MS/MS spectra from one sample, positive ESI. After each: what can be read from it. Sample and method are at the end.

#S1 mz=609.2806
[174.045,3];
[195.088,18] "C7H15O6+";
[236.187,9] "C11H26NO4+";
[336.152,2];
[365.268,12];
[366.236,4];
[368.287,10];
[369.267,2];
[395.262,14];
[397.229,100] "C27H29N2O+";
[398.250,23];
[434.196,3];
[436.223,12];
[448.217,90];
[449.200,20];
[577.278,21];
[578.360,8];
[592.319,3]
Call: Tentatively Reserpine, COC(=O)C1C2CC3c4[nH]c5cc(OC)ccc5c4CCN3CC2CC(OC(=O)c2cc(OC)c(OC)c(OC)c2)C1OC (C33H40N2O9, [M+H]+). This scan alone may not settle the call. Retention time: 1.1 min. CE 35.
Structure candidates for C33H40N2O9 [M+H]+, most likely first: Reserpine, COC(=O)C1C2CC3c4[nH]c5cc(OC)ccc5c4CCN3CC2CC(OC(=O)c2cc(OC)c(OC)c(OC)c2)C1OC, p=0.52; Methoserpidine, COC(=O)C1C2CC3c4[nH]c5ccc(OC)cc5c4CCN3CC2CC(OC(=O)c2cc(OC)c(OC)c(OC)c2)C1OC, p=0.19; not listed, p=0.29

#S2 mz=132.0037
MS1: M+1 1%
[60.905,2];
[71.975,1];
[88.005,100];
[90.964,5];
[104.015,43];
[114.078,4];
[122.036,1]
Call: Reads as inorganic or metal-containing ion. This scan alone may not settle the call. Retention time: 1.1 min. CE 35.

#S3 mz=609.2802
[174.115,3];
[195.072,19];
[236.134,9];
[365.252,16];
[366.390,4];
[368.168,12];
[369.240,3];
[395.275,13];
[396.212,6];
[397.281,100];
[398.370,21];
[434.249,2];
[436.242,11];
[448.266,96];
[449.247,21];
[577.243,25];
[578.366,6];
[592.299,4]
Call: Tentative composition C33H41N2O9+. This scan alone may not settle the call. Retention time: 1.1 min. CE 35.

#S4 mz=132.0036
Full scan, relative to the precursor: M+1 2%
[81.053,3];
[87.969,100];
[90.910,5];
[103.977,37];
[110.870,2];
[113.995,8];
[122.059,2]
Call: Reads as inorganic or metal-containing ion. This scan alone may not settle the call. Retention time: 1.0 min. CE 35.

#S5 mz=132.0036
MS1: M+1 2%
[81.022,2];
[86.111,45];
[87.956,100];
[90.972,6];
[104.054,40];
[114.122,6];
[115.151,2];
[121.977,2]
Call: Reads as inorganic or metal-containing ion. This scan alone may not settle the call. Retention time: 0.9 min. CE 35.

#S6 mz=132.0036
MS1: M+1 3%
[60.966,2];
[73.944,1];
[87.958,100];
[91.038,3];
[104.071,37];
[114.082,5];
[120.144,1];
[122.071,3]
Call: Reads as inorganic or metal-containing ion. This scan alone may not settle the call. Retention time: 1.1 min. CE 35.

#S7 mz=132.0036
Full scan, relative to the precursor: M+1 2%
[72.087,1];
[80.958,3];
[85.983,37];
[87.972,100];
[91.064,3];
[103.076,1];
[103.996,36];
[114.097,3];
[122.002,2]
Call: Reads as inorganic or metal-containing ion. This scan alone may not settle the call. Retention time: 1.0 min. CE 35.

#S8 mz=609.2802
[195.191,19];
[224.186,3];
[236.142,7] "C17H18N+";
[336.313,3];
[365.140,14] "C22H21O5+";
[366.239,5];
[368.213,12];
[395.269,13] "C25H35N2O2+";
[397.190,100];
[398.243,21];
[434.187,3];
[436.136,15] "C24H22NO7+";
[448.207,89];
[449.253,22];
[577.266,24];
[578.329,8];
[591.235,3];
[592.282,4]
Call: Tentatively Reserpine, COC(=O)C1C2CC3c4[nH]c5cc(OC)ccc5c4CCN3CC2CC(OC(=O)c2cc(OC)c(OC)c(OC)c2)C1OC (C33H40N2O9, [M+H]+). This scan alone may not settle the call. Retention time: 0.9 min. CE 35.
Structure candidates for C33H40N2O9 [M+H]+, most likely first: Reserpine, COC(=O)C1C2CC3c4[nH]c5cc(OC)ccc5c4CCN3CC2CC(OC(=O)c2cc(OC)c(OC)c(OC)c2)C1OC, p=0.56; Methoserpidine, COC(=O)C1C2CC3c4[nH]c5ccc(OC)cc5c4CCN3CC2CC(OC(=O)c2cc(OC)c(OC)c(OC)c2)C1OC, p=0.06; not listed, p=0.38

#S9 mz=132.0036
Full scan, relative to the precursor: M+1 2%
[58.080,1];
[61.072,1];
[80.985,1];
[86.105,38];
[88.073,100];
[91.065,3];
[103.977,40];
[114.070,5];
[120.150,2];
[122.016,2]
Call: Reads as inorganic or metal-containing ion. This scan alone may not settle the call. Retention time: 1.0 min. CE 35.

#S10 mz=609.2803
[174.142,2];
[192.103,3];
[195.105,17];
[236.106,8] "C16H14NO+";
[365.233,11] "C21H33O5+";
[366.322,4];
[368.146,11];
[395.253,13] "C21H35N2O5+";
[397.190,100] "C26H25N2O2+";
[398.234,23] "C24H32NO4+";
[434.172,3];
[436.170,12];
[437.144,3];
[448.238,95];
[449.186,19];
[577.321,22];
[578.281,10];
[592.280,4]
Call: Tentative composition C33H41N2O9+. This scan alone may not settle the call. Retention time: 1.1 min. CE 35.
Structure candidates for C33H40N2O9 [M+H]+, most likely first: Reserpine, COC(=O)C1C2CC3c4[nH]c5cc(OC)ccc5c4CCN3CC2CC(OC(=O)c2cc(OC)c(OC)c(OC)c2)C1OC, p=0.39; Methoserpidine, COC(=O)C1C2CC3c4[nH]c5ccc(OC)cc5c4CCN3CC2CC(OC(=O)c2cc(OC)c(OC)c(OC)c2)C1OC, p=0.11; not listed, p=0.50

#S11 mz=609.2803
[174.134,2];
[192.147,3];
[195.062,17] "C5H11N2O6+";
[236.180,9];
[336.312,3];
[365.256,13];
[366.226,5] "C20H32NO5+";
[368.194,10] "C15H30NO9+";
[395.238,14];
[397.220,100];
[398.285,23] "C29H36N+";
[434.245,4];
[436.137,12] "C24H22NO7+";
[448.266,89];
[449.239,18];
[577.285,22];
[578.303,9];
[592.312,4]
Call: Tentatively Reserpine, COC(=O)C1C2CC3c4[nH]c5cc(OC)ccc5c4CCN3CC2CC(OC(=O)c2cc(OC)c(OC)c(OC)c2)C1OC (C33H40N2O9, [M+H]+). This scan alone may not settle the call. Retention time: 1.0 min. CE 35.
Structure candidates for C33H40N2O9 [M+H]+, most likely first: Reserpine, COC(=O)C1C2CC3c4[nH]c5cc(OC)ccc5c4CCN3CC2CC(OC(=O)c2cc(OC)c(OC)c(OC)c2)C1OC, p=0.57; Methoserpidine, COC(=O)C1C2CC3c4[nH]c5ccc(OC)cc5c4CCN3CC2CC(OC(=O)c2cc(OC)c(OC)c(OC)c2)C1OC, p=0.06; not listed, p=0.37

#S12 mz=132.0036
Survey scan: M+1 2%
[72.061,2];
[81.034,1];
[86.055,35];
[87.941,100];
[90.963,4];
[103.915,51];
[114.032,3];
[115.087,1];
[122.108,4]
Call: Reads as inorganic or metal-containing ion. This scan alone may not settle the call. Retention time: 0.9 min. CE 35.

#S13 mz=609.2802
[174.215,3];
[195.166,18];
[224.250,3];
[236.192,7];
[336.351,3];
[365.261,13] "C24H33N2O+";
[366.254,5];
[368.240,11];
[369.254,2];
[395.311,14];
[397.233,100];
[398.320,21];
[434.274,2];
[436.107,11];
[448.226,95] "C31H30NO2+";
[449.263,21];
[577.319,23];
[578.261,8]
Call: Tentatively Reserpine, COC(=O)C1C2CC3c4[nH]c5cc(OC)ccc5c4CCN3CC2CC(OC(=O)c2cc(OC)c(OC)c(OC)c2)C1OC (C33H40N2O9, [M+H]+). This scan alone may not settle the call. Retention time: 1.0 min. CE 35.
Structure candidates for C33H40N2O9 [M+H]+, most likely first: Reserpine, COC(=O)C1C2CC3c4[nH]c5cc(OC)ccc5c4CCN3CC2CC(OC(=O)c2cc(OC)c(OC)c(OC)c2)C1OC, p=0.51; Methoserpidine, COC(=O)C1C2CC3c4[nH]c5ccc(OC)cc5c4CCN3CC2CC(OC(=O)c2cc(OC)c(OC)c(OC)c2)C1OC, p=0.19; not listed, p=0.30

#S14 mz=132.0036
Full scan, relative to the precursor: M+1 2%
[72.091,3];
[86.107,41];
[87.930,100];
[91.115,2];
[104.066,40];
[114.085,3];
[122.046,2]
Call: Reads as inorganic or metal-containing ion. This scan alone may not settle the call. Retention time: 0.9 min. CE 35.

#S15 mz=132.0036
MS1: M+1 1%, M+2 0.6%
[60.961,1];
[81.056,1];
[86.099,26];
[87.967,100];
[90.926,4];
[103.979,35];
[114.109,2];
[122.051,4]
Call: Reads as inorganic or metal-containing ion. This scan alone may not settle the call. Retention time: 1.0 min. CE 35.

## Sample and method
Organism listed for the study: Cucurbita maxima
Acquired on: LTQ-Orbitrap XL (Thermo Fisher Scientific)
This injection: isolate: KDRI2022_SE67_CM0001; treatment: raw; tissue: fruit; organism: Cucurbita maxima
Dataset: LC-MS analysis of boiled squash
